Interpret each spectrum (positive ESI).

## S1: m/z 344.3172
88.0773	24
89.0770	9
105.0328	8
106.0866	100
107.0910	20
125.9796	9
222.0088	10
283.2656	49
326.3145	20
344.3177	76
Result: Ion C20H42NO3+, likely [M+H]+ of C20H41NO3; structure open. A better scan would help confirm this. Confidence 0.72. Observed at 507 s.
Peak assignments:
m/z 106.0866 C4H12NO2+
m/z 283.2656 C18H35O2+ (C2H7NO lost)
m/z 344.3177 C20H42NO3+ precursor
Chance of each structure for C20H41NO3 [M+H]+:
N,N-bis(2-hydroxyethyl)hexadecanamide, CCCCCCCCCCCCCCCC(=O)N(CCO)CCO, p=0.29
other, p=0.71

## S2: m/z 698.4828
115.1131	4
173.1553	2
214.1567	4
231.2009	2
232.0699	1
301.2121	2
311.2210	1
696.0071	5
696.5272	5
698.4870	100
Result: Formula: undetermined. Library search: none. Observed at 782 s.

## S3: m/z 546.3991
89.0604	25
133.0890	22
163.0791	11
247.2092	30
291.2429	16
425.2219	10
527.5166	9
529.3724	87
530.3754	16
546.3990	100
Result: Best ion formula, uncertain: C29H56NO8+. A better scan would help confirm this. Confidence 0.73. Observed at 497 s.
Peak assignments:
m/z 529.3724 C29H53O8+ (NH3 lost)
m/z 546.3990 C29H56NO8+ precursor

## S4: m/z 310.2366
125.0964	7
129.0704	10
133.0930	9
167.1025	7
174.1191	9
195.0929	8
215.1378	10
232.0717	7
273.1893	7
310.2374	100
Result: The ion is C16H33NNaO3+. Another ion of the same compound would help confirm this. Observed at 371 s.

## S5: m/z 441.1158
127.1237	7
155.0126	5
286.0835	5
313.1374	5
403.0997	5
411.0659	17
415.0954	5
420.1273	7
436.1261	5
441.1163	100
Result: Best ion formula, uncertain: C21H22NaO9+. Another ion of the same compound would help confirm this. Observed at 341 s.

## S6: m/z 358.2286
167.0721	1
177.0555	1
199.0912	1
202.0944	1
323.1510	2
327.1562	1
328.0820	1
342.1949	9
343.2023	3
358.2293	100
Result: Best ion formula, uncertain: C24H28N3+. A better scan would help confirm this. Observed at 356 s.

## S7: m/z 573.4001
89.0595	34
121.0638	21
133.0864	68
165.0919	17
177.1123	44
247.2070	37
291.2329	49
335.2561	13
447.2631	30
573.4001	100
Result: Ion C31H57O9+, likely [M+H]+ of C31H56O9; structure open. Class: Phenol ethers. Confidence 0.79. Observed at 494 s.
Peak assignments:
m/z 165.0919 C10H13O2+
m/z 247.2070 C17H27O+
m/z 291.2329 C19H31O2+
m/z 447.2631 C22H39O9+ (C9H18 lost)
m/z 573.4001 C31H57O9+ precursor
Chance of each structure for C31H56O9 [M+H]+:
CCCCCCCCCc1ccc(OCCOCCOCCOCCOCCOCCOCCOCCO)cc1, p=0.48
CCCCCCC(C)(C)c1ccc(OCCOCCOCCOCCOCCOCCOCCOCCO)cc1, p=0.04
CCCCC(CCCC)c1ccc(OCCOCCOCCOCCOCCOCCOCCOCCO)cc1, p=0.03
other, p=0.45

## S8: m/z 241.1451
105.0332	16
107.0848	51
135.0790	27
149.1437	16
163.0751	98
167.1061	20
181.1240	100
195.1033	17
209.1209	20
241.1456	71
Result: Best ion formula, uncertain: C13H21O4+. A better scan would help confirm this. Confidence 0.80. Observed at 349 s.
Peak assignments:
m/z 105.0332 C7H5O+ (C6H16O3 lost)
m/z 163.0751 C10H11O2+ (C3H10O2 lost)
m/z 167.1061 C10H15O2+ (C3H6O2 lost)
m/z 181.1240 C11H17O2+ (C2H4O2 lost)
m/z 195.1033 C11H15O3+ (C2H6O lost)
m/z 241.1456 C13H21O4+ precursor

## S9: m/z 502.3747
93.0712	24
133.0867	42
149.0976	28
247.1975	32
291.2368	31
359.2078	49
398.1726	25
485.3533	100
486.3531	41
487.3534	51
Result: Formula: undetermined. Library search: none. Observed at 496 s.

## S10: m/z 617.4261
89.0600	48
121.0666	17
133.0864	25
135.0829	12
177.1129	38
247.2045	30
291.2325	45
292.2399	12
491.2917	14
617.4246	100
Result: [M+H]+ of C33H60O10; probably Nonoxynol-9, CCCCCCCCCc1ccc(OCCOCCOCCOCCOCCOCCOCCOCCOCCO)cc1 or a near isomer. Confidence 0.87. Observed at 493 s.
Peak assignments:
m/z 89.0600 C4H9O2+
m/z 133.0864 C6H13O3+
m/z 177.1129 C8H17O4+
m/z 291.2325 C19H31O2+
m/z 292.2399 C19H32O2+•
m/z 617.4246 C33H61O10+ precursor
Chance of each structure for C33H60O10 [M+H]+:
Nonoxynol-9, CCCCCCCCCc1ccc(OCCOCCOCCOCCOCCOCCOCCOCCOCCO)cc1, p=0.37
CCC(C)CC(C)(CC)c1ccc(OCCOCCOCCOCCOCCOCCOCCOCCOCCO)cc1, p=0.13
CCC(C)CCC(CC)c1ccc(OCCOCCOCCOCCOCCOCCOCCOCCOCCO)cc1, p=0.09
CCCCCCC(C)(C)c1ccc(OCCOCCOCCOCCOCCOCCOCCOCCOCCO)cc1, p=0.06
other, p=0.35

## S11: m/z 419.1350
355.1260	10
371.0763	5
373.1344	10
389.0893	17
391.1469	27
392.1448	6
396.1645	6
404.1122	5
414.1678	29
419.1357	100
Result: Best ion formula, uncertain: C21H23O9+. A better scan would help confirm this. Observed at 382 s.

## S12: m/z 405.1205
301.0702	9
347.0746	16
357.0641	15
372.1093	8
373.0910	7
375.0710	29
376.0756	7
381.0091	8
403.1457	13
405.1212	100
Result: Best ion formula, uncertain: C20H21O9+. Observed at 360 s.

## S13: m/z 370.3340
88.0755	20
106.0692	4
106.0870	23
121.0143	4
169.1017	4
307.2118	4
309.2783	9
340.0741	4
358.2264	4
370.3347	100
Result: Best ion formula, uncertain: C22H44NO3+. Observed at 526 s.

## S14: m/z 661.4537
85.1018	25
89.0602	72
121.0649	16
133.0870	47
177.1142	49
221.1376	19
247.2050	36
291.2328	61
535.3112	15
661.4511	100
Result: Tentatively CCCCCCCCCc1ccc(OCCOCCOCCOCCOCCOCCOCCOCCOCCOCCO)cc1 or a related isomer (C35H64O11, [M+H]+). Confidence 0.50. Observed at 492 s.
Peak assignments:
m/z 85.1018 C6H13+
m/z 89.0602 C4H9O2+
m/z 121.0649 C8H9O+
m/z 133.0870 C6H13O3+
m/z 177.1142 C8H17O4+
m/z 221.1376 C10H21O5+
m/z 247.2050 C17H27O+
m/z 291.2328 C19H31O2+
m/z 535.3112 C26H47O11+ (C9H18 lost)
m/z 661.4511 C35H65O11+ precursor
Chance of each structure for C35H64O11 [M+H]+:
CCCCCCCCCc1ccc(OCCOCCOCCOCCOCCOCCOCCOCCOCCOCCO)cc1, p=0.24
CCCCCCCCCc1ccccc1OCCOCCOCCOCCOCCOCCOCCOCCOCCOCCO, p=0.06
CCCCCCC(C)(C)c1ccc(OCCOCCOCCOCCOCCOCCOCCOCCOCCOCCO)cc1, p=0.04
other, p=0.66

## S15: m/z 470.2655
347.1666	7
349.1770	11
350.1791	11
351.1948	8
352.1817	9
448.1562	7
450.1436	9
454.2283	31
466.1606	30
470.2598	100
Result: Formula: undetermined. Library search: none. Observed at 445 s.

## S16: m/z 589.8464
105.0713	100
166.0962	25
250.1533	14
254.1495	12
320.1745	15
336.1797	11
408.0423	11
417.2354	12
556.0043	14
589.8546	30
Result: Formula: undetermined. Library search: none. Observed at 470 s.

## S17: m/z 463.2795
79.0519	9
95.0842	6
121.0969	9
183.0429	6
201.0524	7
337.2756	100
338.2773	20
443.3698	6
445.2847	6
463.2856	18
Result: Ion C23H44O7P+, likely [M+H]+ of C23H43O7P; structure open. Class: Glycerophospholipids. A better scan would help confirm this. Confidence 0.91. Observed at 477 s.
Peak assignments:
m/z 183.0429 C5H12O5P+
m/z 201.0524 C5H14O6P+
m/z 337.2756 C21H37O3+ (C2H7O4P lost)
m/z 463.2856 C23H44O7P+ precursor
Chance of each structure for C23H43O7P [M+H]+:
CCCCCC=CCC=CCCCCCCCC(=O)OCC(O)COP(=O)(O)OCC, p=0.45
CCCCCC=CCC=CCCCCCCCC(=O)OCC(O)COP(=O)(OC)OC (in silico), p=0.04
CCCCCC=CCC=CCCCCCCCC(=O)OC(CO)COP(=O)(O)OCC (in silico), p=0.03
other, p=0.48

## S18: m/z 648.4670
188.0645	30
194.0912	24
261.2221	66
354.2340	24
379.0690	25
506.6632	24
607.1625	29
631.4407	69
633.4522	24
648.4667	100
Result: Best ion formula, uncertain: C34H66NO10+. A better scan would help confirm this. Observed at 515 s.

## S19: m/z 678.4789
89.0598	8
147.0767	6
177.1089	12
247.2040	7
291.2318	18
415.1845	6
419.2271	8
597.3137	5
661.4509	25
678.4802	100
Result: Ion C35H68NO11+, likely [M+NH4]+ of C35H64O11; structure open. Observed at 499 s.

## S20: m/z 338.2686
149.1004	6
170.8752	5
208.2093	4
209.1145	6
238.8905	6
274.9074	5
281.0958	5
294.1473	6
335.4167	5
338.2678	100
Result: The ion is C18H37NNaO3+. Another ion of the same compound would help confirm this. Observed at 439 s.

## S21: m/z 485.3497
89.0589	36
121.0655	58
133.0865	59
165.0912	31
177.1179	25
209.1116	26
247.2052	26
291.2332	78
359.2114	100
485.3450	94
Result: Formula: undetermined. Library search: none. Observed at 495 s.

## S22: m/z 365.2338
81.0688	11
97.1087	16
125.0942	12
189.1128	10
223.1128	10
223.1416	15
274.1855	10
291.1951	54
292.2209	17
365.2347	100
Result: Best ion formula, uncertain: C21H33O5+. Observed at 353 s.

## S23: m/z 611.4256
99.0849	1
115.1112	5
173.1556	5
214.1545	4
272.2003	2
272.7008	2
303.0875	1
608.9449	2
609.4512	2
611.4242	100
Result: Formula: undetermined. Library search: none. Observed at 731 s.

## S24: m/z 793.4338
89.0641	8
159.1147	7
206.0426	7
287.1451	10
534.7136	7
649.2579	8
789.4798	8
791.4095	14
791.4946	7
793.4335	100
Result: Formula: undetermined. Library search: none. Observed at 385 s.

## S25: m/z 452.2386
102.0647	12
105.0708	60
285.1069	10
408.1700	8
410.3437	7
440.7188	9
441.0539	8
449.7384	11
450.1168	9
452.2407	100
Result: Formula: undetermined. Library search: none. Observed at 387 s.

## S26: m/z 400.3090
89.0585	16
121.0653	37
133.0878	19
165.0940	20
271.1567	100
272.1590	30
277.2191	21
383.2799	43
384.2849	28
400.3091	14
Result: Tentatively Triton X-45(n=4), CC(C)(C)CC(C)(C)c1ccc(OCCOCCOCCOCCO)cc1 (C22H38O5, [M+NH4]+). Class: Benzene and substituted derivatives. A better scan would help confirm this. Confidence 0.50. Observed at 454 s.
Peak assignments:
m/z 121.0653 C8H9O+
m/z 271.1567 C14H23O5+ (C8H19N lost)
m/z 383.2799 C22H39O5+ (NH3 lost)
m/z 400.3091 C22H42NO5+ precursor
Chance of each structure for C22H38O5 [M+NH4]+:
Triton X-45(n=4), CC(C)(C)CC(C)(C)c1ccc(OCCOCCOCCOCCO)cc1, p=0.50
other, p=0.50

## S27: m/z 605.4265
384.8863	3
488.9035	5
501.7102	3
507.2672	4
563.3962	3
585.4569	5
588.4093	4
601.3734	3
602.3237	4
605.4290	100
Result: Best ion formula, uncertain: C30H62NaO10+. Another ion of the same compound would help confirm this. Observed at 509 s.

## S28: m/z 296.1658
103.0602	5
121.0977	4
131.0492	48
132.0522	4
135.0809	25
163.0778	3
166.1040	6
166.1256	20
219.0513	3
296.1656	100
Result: The ion is C19H22NO2+. A better scan would help confirm this. Confidence 0.95. Observed at 346 s.
Peak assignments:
m/z 131.0492 C9H7O+ (C10H15NO lost)
m/z 135.0809 C9H11O+ (C10H11NO lost)
m/z 296.1656 C19H22NO2+ precursor

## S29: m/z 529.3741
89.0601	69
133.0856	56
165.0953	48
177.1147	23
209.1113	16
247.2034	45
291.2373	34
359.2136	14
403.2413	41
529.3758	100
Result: Best ion formula, uncertain: C29H53O8+. Another ion of the same compound would help confirm this. Observed at 495 s.

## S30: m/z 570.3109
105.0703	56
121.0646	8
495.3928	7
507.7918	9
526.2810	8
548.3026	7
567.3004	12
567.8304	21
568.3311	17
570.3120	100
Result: Formula: undetermined. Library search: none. Observed at 471 s.

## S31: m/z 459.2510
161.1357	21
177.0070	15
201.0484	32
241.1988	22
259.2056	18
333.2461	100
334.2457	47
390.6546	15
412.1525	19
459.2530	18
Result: Formula: undetermined. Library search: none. Observed at 335 s.

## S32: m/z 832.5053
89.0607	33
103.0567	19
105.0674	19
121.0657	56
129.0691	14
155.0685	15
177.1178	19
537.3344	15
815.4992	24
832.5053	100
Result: Formula: undetermined. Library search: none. Observed at 385 s.

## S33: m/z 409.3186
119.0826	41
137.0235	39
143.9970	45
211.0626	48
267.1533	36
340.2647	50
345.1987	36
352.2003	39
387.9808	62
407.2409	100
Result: Best ion formula, uncertain: C21H45O7+. A better scan would help confirm this. Much of the strong signal is not assigned to this ion. Observed at 362 s.

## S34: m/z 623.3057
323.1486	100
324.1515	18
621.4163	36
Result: Best ion formula, uncertain: C30H48NaO12+. Confidence 0.52. Observed at 351 s.

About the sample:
Organism or sample type: Citrus sinensis
Mass spectrometer: maXis 4G
Strain: Valencia orange
Material: leaf
Extract: ethanol
Project: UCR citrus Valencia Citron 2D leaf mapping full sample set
